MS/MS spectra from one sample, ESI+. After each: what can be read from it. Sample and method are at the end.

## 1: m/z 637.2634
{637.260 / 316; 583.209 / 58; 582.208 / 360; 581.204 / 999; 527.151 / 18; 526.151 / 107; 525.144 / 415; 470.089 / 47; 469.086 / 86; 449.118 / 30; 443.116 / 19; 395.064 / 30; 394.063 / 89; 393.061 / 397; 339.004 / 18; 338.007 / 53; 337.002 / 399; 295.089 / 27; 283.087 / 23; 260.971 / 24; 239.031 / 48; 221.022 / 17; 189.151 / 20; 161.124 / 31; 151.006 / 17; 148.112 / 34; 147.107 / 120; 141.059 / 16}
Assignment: Formula candidates: C31H40F3N4O5S+ (score 0.11, explains 96%). Mass differences fit C4H8 to 581.204. Retention time: 11.8 min.

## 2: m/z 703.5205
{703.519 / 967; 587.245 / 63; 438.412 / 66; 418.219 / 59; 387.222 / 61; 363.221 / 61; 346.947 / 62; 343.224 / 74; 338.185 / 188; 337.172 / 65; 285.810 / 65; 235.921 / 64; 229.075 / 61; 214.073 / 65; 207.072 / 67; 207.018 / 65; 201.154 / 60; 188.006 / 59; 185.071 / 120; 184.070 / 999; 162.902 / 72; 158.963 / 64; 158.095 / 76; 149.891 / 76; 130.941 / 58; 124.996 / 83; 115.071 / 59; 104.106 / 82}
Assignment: Low-mass fragments fit 104.106 C5H14NO+. Retention time: 12.4 min.

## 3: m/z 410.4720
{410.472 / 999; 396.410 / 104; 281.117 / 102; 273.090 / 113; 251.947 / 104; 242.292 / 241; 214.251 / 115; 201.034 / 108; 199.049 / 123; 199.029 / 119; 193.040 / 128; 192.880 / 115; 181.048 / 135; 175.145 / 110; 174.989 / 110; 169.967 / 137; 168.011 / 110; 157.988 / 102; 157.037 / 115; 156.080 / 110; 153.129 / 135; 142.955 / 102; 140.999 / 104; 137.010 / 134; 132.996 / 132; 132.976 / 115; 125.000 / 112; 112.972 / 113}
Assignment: Tentative composition C28H60N+. A better scan would help confirm this. Much of the strong signal is not assigned to this ion. Retention time: 12.4 min.

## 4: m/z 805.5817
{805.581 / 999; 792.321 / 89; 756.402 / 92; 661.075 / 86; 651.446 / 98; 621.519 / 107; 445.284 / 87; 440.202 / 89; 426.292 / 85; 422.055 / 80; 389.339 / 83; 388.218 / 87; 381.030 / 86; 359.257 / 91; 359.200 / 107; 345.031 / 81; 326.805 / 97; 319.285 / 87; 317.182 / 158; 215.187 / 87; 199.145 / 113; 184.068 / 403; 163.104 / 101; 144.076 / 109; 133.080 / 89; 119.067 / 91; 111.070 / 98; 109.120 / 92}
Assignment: Low-mass fragments fit 144.076 C5H10N3O2+. Retention time: 12.5 min.

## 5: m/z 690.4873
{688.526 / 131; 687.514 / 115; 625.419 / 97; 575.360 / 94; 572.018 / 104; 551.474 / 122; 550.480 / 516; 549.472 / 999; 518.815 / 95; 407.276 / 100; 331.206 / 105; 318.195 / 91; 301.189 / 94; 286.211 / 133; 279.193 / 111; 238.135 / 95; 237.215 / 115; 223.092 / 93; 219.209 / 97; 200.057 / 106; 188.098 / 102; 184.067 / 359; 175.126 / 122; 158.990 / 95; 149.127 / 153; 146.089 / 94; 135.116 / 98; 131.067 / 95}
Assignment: Mass differences fit C2H8NO4P to 549.472. Low-mass fragments fit 149.127 C6H17N2O2+. Retention time: 13.2 min.

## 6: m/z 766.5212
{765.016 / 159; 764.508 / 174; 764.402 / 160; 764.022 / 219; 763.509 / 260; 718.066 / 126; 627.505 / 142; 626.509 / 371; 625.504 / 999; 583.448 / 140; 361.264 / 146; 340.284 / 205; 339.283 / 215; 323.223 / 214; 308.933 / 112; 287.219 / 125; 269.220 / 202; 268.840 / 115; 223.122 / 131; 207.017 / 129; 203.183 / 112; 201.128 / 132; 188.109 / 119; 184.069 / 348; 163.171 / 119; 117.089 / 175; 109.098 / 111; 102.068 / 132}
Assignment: Tentative composition C39H77NO11P+. (p = 0.56). Retention time: 13.3 min.
Fragment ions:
201.128 C14H17O+
287.219 C16H31O4+
340.284 C20H38NO3+
583.448 C34H64O5P+
625.504 C37H69O7+

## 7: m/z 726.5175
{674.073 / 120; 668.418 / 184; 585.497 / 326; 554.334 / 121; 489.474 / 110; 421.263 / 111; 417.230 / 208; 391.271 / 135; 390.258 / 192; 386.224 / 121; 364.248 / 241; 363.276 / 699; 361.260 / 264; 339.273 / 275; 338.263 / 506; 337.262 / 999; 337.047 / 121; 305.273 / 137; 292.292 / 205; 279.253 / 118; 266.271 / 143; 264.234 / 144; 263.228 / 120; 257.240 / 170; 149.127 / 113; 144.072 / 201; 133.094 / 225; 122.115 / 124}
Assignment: Mass differences fit C2H8NO4P to 585.497. Low-mass fragments fit 149.127 C6H17N2O2+. Retention time: 13.7 min.

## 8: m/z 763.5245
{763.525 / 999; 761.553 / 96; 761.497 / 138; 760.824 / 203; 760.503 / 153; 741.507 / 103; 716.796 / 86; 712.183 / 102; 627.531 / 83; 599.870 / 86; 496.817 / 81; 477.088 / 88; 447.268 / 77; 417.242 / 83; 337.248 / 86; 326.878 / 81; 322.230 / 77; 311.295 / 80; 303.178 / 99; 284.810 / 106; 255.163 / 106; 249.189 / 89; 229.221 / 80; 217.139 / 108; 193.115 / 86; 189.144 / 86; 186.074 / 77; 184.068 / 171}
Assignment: Tentative composition C44H76O8P+. This ion alone may not settle the call. Retention time: 13.8 min.

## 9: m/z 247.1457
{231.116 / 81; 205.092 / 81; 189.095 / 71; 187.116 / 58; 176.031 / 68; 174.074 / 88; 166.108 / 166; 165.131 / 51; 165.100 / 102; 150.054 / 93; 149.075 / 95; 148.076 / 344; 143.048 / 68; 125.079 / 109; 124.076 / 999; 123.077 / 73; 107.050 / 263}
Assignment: The ion at 124.076 would be the monomer if this is a proton-bound dimer. Formula candidates: C11H23N2O2S+ (score 0.19, explains 42%). Low-mass fragments fit 124.076 C7H10NO+, 107.050 C7H7O+. Retention time: 14.0 min.

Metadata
Sample origin: Homo sapiens
MS platform: maXis
This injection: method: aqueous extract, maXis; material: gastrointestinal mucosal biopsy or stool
Project: Human dataset
Repository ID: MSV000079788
